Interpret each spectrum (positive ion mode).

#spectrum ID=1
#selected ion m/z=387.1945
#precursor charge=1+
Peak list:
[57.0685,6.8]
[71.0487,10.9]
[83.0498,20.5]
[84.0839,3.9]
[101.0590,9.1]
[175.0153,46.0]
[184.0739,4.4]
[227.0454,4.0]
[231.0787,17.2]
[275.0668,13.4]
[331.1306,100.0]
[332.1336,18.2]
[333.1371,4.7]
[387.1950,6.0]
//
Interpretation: Precursor loses C4H8 to 331.1306. By mass alone: 83.0498 C5H7O+. No confident formula. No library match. RT = 14.3 min

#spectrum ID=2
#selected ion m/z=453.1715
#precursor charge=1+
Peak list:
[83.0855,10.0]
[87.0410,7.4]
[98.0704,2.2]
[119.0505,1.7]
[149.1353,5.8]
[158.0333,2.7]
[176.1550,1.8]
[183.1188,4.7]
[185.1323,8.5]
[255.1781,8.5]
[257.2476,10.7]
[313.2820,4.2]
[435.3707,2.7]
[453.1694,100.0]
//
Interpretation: By mass alone: 98.0704 C4H8N3+, 83.0855 C6H11+. No confident formula. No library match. RT = 14.4 min

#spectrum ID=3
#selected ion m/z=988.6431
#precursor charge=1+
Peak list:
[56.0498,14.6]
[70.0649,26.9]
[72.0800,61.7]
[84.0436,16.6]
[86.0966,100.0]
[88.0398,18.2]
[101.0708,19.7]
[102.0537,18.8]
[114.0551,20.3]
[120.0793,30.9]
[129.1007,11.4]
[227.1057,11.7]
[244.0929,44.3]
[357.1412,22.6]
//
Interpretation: By mass alone: 114.0551 C5H8NO2+, 101.0708 C4H9N2O+, 88.0398 C3H6NO2+, 86.0966 C5H12N+, 84.0436 C4H6NO+, 72.0800 C4H10N+, 70.0649 C4H8N+, 56.0498 C3H6N+. No confident formula. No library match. RT = 12.7 min

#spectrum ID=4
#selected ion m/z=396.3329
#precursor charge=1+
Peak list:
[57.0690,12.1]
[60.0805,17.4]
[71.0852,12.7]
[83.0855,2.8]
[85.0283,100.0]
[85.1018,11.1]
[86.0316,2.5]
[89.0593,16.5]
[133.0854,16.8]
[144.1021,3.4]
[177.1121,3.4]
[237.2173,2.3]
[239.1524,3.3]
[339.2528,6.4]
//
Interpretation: By mass alone: 89.0593 C4H9O2+, 85.1018 C6H13+, 85.0283 C4H5O2+, 71.0852 C5H11+, 60.0805 C3H10N+, 57.0690 C4H9+. No confident formula. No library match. RT = 15.0 min

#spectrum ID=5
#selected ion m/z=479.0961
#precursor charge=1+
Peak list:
[107.0833,1.9]
[125.1284,3.3]
[184.0278,1.8]
[217.0144,2.0]
[218.0140,2.0]
[267.1702,1.7]
[293.0474,3.4]
[294.0543,1.5]
[339.2889,4.7]
[402.0584,12.8] C19H14O10+•
[403.0615,5.4]
[404.0500,2.8]
[405.0583,1.8]
[479.0971,100.0] precursor
//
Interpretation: Tentative composition C23H20NaO10+. Confidence 0.54. RT = 14.7 min

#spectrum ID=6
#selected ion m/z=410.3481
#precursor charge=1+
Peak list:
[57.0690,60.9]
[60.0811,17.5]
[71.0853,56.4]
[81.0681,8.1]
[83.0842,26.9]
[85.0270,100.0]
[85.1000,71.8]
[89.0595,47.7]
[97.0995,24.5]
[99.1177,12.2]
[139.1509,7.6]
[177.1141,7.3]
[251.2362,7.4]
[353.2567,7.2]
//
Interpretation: By mass alone: 89.0595 C4H9O2+, 71.0853 C5H11+, 60.0811 C3H10N+, 57.0690 C4H9+. No confident formula. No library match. RT = 15.3 min

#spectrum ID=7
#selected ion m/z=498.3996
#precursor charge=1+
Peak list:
[57.0323,11.2]
[57.0690,55.0] C4H9+
[58.0704,13.8]
[60.0799,17.1]
[71.0848,70.9] C5H11+
[83.0848,44.3] C6H11+
[85.0279,24.1] C4H5O2+
[85.1002,88.8] C6H13+
[89.0600,100.0] C4H9O2+
[95.0860,13.9] C7H11+
[133.0850,85.8] C6H13O3+
[177.1116,18.5] C8H17O4+
[283.1765,21.3]
[361.2733,27.4]
//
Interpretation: [M+NH4]+ of C25H52O8; a weak lead is CCCCCCCCCCCOCCOCCOCCOCCOCCOCCOCCO or something close to it. Confidence 0.51. RT = 15.3 min.
Ranked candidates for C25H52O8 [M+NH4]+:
CCCCCCCCCCOCC(C)OCCOCCOCCOCCOCCOCCO (30%)
CCCCCCCCCCCOCCOCCOCCOCCOCCOCCOCCO (12%)
something else (58%)

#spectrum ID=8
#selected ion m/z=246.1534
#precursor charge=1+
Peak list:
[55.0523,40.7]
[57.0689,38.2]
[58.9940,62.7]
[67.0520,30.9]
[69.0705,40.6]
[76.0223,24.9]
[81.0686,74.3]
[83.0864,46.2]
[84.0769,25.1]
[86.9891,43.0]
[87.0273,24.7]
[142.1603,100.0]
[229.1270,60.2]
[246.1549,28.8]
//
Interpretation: The ion is C12H24NO2S+. A better scan would help confirm this. RT = 13.3 min

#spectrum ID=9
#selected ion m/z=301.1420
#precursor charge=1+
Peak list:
[71.0838,12.6]
[83.0856,21.3] C6H11+
[115.0762,27.4] C6H11O2+
[119.0799,4.4]
[125.1323,35.4] C9H17+
[180.1865,26.6]
[187.1480,20.3] C14H19+
[212.0460,18.4]
[301.1418,100.0] precursor
//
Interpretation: Likely formula C16H22O4 ([M+Na]+, ion C16H22NaO4+). Confidence 0.71. RT = 15.2 min.
Ranked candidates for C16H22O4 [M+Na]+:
MEHP, CCCCC(CC)COC(=O)c1ccccc1C(=O)O (29%)
something else (71%)

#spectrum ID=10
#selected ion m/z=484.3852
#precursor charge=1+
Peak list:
[57.0703,26.9] C4H9+
[58.0722,6.4]
[71.0849,38.3] C5H11+
[72.0899,7.6]
[85.1007,27.3] C6H13+
[89.0595,100.0] C4H9O2+
[99.1177,6.5] C7H15+
[117.0933,7.7]
[133.0866,40.9] C6H13O3+
[177.1156,7.3]
[178.1139,7.1]
[230.2469,5.5] C14H32NO+
[327.1983,6.8]
[467.3580,6.1] C24H51O8+
//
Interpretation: [M+NH4]+ of C24H50O8; a weak lead is CCCCCCCCCCOCCOCCOCCOCCOCCOCCOCCO or something close to it. Confidence 0.65. RT = 15.0 min.
Ranked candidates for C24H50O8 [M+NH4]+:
CCCCCCCCCCOCCOCCOCCOCCOCCOCCOCCO (65%)
something else (35%)

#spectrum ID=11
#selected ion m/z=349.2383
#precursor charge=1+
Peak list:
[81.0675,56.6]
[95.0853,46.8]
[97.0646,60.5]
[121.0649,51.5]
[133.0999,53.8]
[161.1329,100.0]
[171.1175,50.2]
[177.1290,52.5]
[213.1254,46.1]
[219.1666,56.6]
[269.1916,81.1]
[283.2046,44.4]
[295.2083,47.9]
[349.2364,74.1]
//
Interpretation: The ion is C21H33O4+. RT = 12.2 min

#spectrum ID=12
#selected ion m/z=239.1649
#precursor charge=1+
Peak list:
[55.0548,5.5] C4H7+
[81.0702,4.4] C6H9+
[85.0275,5.6] C4H5O2+
[87.0411,4.7]
[119.0849,4.6] C9H11+
[123.0756,4.2]
[137.1003,3.9]
[161.1295,4.6]
[166.0944,3.9]
[179.1425,100.0] C12H19O+
[180.1453,13.1]
[193.1569,8.4]
[221.1590,4.2]
[239.1659,12.2] precursor
//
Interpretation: Likely formula C14H22O3 ([M+H]+, ion C14H23O3+). Confidence 0.79. RT = 14.9 min.
Ranked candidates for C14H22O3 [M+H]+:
(4,4,6,7-tetramethyl-2-oxo-7-bicyclo[4.2.0]octanyl) acetate, CC(=O)OC1(C)CC2C(=O)CC(C)(C)CC21C (15%)
(4-acetyl-1,7,7-trimethyl-2-bicyclo[2.2.1]heptanyl) acetate, CC(=O)OC1CC2(C(C)=O)CCC1(C)C2(C)C (6%)
3,4-Dimethyl-5-pentyl-2-furanpropanoic acid, CCCCCc1oc(CCC(=O)O)c(C)c1C (4%)
something else (75%)

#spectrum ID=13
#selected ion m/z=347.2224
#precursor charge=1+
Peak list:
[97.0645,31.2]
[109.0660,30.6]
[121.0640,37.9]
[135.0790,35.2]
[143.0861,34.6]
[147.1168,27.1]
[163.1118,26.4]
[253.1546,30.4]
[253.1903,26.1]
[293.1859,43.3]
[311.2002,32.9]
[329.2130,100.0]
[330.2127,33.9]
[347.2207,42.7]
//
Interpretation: The ion is C21H31O4+. RT = 13.4 min

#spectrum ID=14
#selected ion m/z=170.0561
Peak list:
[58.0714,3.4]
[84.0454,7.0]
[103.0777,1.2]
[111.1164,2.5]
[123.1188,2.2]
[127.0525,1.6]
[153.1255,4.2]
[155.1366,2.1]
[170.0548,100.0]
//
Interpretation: The ion is C6H8N3O3+. A better scan would help confirm this. RT = 14.5 min

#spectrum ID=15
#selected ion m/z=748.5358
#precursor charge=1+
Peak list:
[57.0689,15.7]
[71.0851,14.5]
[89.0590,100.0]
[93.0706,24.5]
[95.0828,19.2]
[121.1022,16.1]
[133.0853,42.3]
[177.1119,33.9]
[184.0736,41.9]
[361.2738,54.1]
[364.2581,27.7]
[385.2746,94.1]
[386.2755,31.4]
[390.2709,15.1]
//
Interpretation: By mass alone: 93.0706 C7H9+, 89.0590 C4H9O2+, 71.0851 C5H11+, 57.0689 C4H9+. No confident formula. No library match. RT = 15.1 min

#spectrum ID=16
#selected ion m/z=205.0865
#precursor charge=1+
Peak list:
[57.0696,26.0] C4H9+ from *CCCC
[58.0737,4.4]
[93.0322,4.8]
[121.0258,6.6]
[149.0231,100.0] C8H5O3+ from *C(=O)c1ccccc1C(=O)O
[150.0266,11.0]
[151.0268,2.5]
//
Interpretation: Likely Monobutyl phthalate, CCCCOC(=O)c1ccccc1C(=O)O (C12H14O4, [M+H-H2O]+). Confidence 0.81. RT = 15.2 min.
Ranked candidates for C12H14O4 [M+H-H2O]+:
Monobutyl phthalate, CCCCOC(=O)c1ccccc1C(=O)O (81%)
something else (19%)

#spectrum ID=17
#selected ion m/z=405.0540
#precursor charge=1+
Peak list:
[119.0496,3.0]
[185.0392,5.4]
[187.0804,1.8]
[219.0036,2.5] C12H8ClS+
[260.0704,1.9]
[262.0813,4.2] C18H14S+•
[264.2291,1.4]
[295.0326,1.4] C18H12ClS+
[328.0150,18.6] C18H13ClS2+•
[329.0196,2.1]
[329.7203,1.4]
[330.0125,6.3]
[379.2192,1.6]
[405.0539,100.0] precursor
//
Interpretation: Likely formula C24H18ClS2 ([M]+, ion C24H18ClS2+). A better scan would help confirm this. Confidence 0.83. RT = 14.1 min.
Ranked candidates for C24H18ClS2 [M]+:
Clc1ccc(Sc2ccc([S+](c3ccccc3)c3ccccc3)cc2)cc1 (in silico) (15%)
(4-chlorophenyl)-phenyl-(4-phenylsulfanylphenyl)sulfanium, Clc1ccc([S+](c2ccccc2)c2ccc(Sc3ccccc3)cc2)cc1 (6%)
something else (79%)

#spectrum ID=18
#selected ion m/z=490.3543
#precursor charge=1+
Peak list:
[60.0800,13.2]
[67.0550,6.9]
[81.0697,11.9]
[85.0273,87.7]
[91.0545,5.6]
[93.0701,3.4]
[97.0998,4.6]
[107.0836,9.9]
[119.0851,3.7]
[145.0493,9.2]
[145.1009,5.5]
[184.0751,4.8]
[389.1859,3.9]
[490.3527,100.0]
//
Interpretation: By mass alone: 145.1009 C11H13+, 91.0545 C7H7+, 81.0697 C6H9+, 67.0550 C5H7+, 60.0800 C3H10N+. No confident formula. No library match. RT = 14.5 min

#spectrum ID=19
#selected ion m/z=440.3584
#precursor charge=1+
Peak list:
[57.0692,48.3] C4H9+
[71.0848,32.4] C5H11+
[83.0850,16.1] C6H11+
[85.0291,25.9] C4H5O2+
[85.1011,46.7] C6H13+
[89.0601,100.0] C4H9O2+
[90.0632,12.9]
[99.1168,15.6] C7H15+
[115.1121,9.3] C7H15O+
[133.0858,82.5] C6H13O3+
[157.0517,8.4]
[177.1106,22.5]
[221.1402,10.8]
[283.1756,13.1] C12H27O7+
//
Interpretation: [M+NH4]+ of C22H46O7; a weak lead is CCCCCCCCCCOCCOCCOCCOCCOCCOCCO or something close to it. Class: Organooxygen compounds. Confidence 0.59. RT = 15.0 min.
Ranked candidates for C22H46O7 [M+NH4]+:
CCCCCCCCCCOCCOCCOCCOCCOCCOCCO (59%)
CC(C)CCCCCCCOCCOCCOCCOCCOCCOCCO (6%)
something else (35%)

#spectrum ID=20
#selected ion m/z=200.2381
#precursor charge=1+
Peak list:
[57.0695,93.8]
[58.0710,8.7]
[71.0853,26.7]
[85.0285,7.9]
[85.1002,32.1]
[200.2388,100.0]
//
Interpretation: Candidate ion formulas, none certain: C13H30N+ 0.86. If right, neutral C13H29N, [M+H]+. Assuming C13H30N+: assigned ions: 85.1002 C6H13+, 71.0853 C5H11+, 57.0695 C4H9+. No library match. RT = 14.0 min

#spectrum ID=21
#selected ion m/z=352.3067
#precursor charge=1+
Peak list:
[57.0693,54.0] C4H9+
[71.0850,52.0] C5H11+
[83.0824,7.2]
[85.1001,29.9] C6H13+
[86.0644,5.1]
[86.1032,5.3]
[89.0598,100.0]
[107.0689,4.5]
[119.0799,5.4]
[133.0855,53.7]
[151.0987,6.7]
[177.1137,7.6]
[195.1216,36.7] C8H19O5+
[199.0724,6.8]
//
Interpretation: [M+NH4]+ of C18H38O5; a weak lead is 2-[2-[2-(2-decoxyethoxy)ethoxy]ethoxy]ethanol, CCCCCCCCCCOCCOCCOCCOCCO or something close to it. Confidence 0.57. RT = 15.0 min.
Ranked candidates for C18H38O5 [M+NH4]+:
2-[2-[2-(2-decoxyethoxy)ethoxy]ethoxy]ethanol, CCCCCCCCCCOCCOCCOCCOCCO (57%)
2-[2-[2-[2-(8-methylnonoxy)ethoxy]ethoxy]ethoxy]ethanol, CC(C)CCCCCCCOCCOCCOCCOCCO (8%)
something else (35%)

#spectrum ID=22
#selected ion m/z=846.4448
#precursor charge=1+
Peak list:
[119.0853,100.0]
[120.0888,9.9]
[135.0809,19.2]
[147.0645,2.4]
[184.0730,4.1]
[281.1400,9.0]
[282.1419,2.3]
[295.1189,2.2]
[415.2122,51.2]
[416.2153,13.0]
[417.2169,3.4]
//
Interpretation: By mass alone: 135.0809 C9H11O+, 119.0853 C9H11+. No confident formula. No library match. RT = 14.4 min

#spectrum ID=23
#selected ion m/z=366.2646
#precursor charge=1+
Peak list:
[57.0685,5.5]
[60.0800,21.1] C3H10N+
[67.0532,8.5] C5H7+
[81.0681,15.6]
[83.0851,6.2] C6H11+
[85.0289,100.0] C4H5O2+
[109.1010,7.8] C8H13+
[121.1000,13.0] C9H13+
[135.1147,5.3]
[147.1192,8.2]
[161.1331,7.2] C12H17+
[163.1466,9.0]
[187.1421,5.4]
[366.2652,24.2] precursor
//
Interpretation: A weak lead: CAR 14:3, C21H35NO4, [M+H]+. Confidence 0.65. RT = 13.8 min

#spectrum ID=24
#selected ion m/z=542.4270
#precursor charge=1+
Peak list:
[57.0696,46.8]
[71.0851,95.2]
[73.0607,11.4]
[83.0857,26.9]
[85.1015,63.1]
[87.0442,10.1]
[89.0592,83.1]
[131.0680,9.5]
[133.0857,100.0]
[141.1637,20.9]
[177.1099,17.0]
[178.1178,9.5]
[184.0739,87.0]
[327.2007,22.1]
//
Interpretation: By mass alone: 141.1637 C10H21+, 89.0592 C4H9O2+, 87.0442 C4H7O2+, 85.1015 C6H13+, 83.0857 C6H11+, 71.0851 C5H11+, 57.0696 C4H9+. No confident formula. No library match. RT = 15.3 min

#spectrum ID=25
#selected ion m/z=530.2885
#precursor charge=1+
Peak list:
[57.0321,25.7]
[69.0710,9.6]
[79.0530,15.0]
[81.0692,11.9] C6H9+
[91.0549,14.6] C7H7+
[93.0694,9.1] C7H9+
[103.0391,100.0] C4H7O3+
[105.0691,9.1] C8H9+
[113.1296,12.0]
[119.0840,25.7]
[133.0983,10.6]
[157.0499,16.7] C7H9O4+
[203.1788,19.6] C15H23+
[389.2668,35.3] C24H37O4+
//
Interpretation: Tentative composition C26H45NO8P+. Confidence 0.61. RT = 15.2 min

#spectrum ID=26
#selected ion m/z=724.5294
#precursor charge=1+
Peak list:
[69.0704,12.8] C5H9+
[81.0685,11.4]
[95.0851,20.5] C7H11+
[107.0812,17.7]
[109.1030,8.6]
[119.0826,11.1]
[133.1017,9.4] C10H13+
[184.0753,32.4] C12H10NO+
[203.1783,15.5] C15H23+
[361.2731,100.0] C23H37O3+
[362.2782,30.5]
[363.2927,8.1]
[364.2617,25.1]
[365.2563,13.9] C21H35NO4+•
//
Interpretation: Likely formula C41H74NO7P ([M+H]+, ion C41H75NO7P+). Class: Glycerophospholipids. Confidence 0.88. RT = 14.3 min

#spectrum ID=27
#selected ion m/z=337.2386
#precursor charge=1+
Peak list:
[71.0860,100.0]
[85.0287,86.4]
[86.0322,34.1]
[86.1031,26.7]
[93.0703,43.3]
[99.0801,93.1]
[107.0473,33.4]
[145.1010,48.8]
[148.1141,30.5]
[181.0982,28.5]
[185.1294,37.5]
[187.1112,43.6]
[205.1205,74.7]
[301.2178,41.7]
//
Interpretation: The ion is C20H33O4+. RT = 13.8 min

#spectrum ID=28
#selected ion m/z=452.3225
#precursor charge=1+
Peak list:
[57.0696,13.5] C4H9+
[89.0593,68.2] C4H9O2+
[107.0711,10.5] C4H11O3+
[111.0432,18.6] C6H7O2+
[145.1219,49.4] C8H17O2+
[155.0694,44.2] C8H11O3+
[157.0859,16.9] C8H13O3+
[163.1327,100.0] C8H19O3+
[217.1100,14.1] C13H15NO2+•
[255.1577,14.3]
[261.1334,13.7]
[311.2592,15.0] C19H35O3+
[317.1956,29.6]
[318.1993,10.0]
//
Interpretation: Tentatively Bis[2-(2-butoxyethoxy)ethyl] hexandioate, CCCCOCCOCCOC(=O)CCCCC(=O)OCCOCCOCCCC (C22H42O8, [M+NH4]+). Confidence 0.69. RT = 15.0 min.
Ranked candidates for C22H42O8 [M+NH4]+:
Bis[2-(2-butoxyethoxy)ethyl] hexandioate, CCCCOCCOCCOC(=O)CCCCC(=O)OCCOCCOCCCC (69%)
bis[2-(2-butoxyethoxy)ethyl] 2-propylpropanedioate, CCCCOCCOCCOC(=O)C(CCC)C(=O)OCCOCCOCCCC (3%)
something else (28%)

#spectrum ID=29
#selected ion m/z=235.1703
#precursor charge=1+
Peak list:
[57.0690,70.9] C4H9+ from *C(C)(C)C
[59.0498,1.7]
[85.1002,3.2] C6H13+
[124.0461,3.7]
[133.1012,2.7]
[179.1075,40.7]
[180.1118,3.3]
[219.1393,2.1]
[235.1683,100.0] precursor
//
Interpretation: Likely 3,5-Ditert-butyl-4-hydroxybenzaldehyde, CC(C)(C)c1cc(C=O)cc(C(C)(C)C)c1O (C15H22O2, [M+H]+). Confidence 0.87. RT = 15.0 min.
Ranked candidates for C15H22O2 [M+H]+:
3,5-Ditert-butyl-4-hydroxybenzaldehyde, CC(C)(C)c1cc(C=O)cc(C(C)(C)C)c1O (87%)
3,5-Di-tert-butylsalicylaldehyde, CC(C)(C)c1cc(C=O)c(O)c(C(C)(C)C)c1 (6%)
something else (7%)

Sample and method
Species: Homo sapiens
Instrument: 6545 Q-TOF LC/MS
Material: lung cancer cell lysate
Strain: A549
Project: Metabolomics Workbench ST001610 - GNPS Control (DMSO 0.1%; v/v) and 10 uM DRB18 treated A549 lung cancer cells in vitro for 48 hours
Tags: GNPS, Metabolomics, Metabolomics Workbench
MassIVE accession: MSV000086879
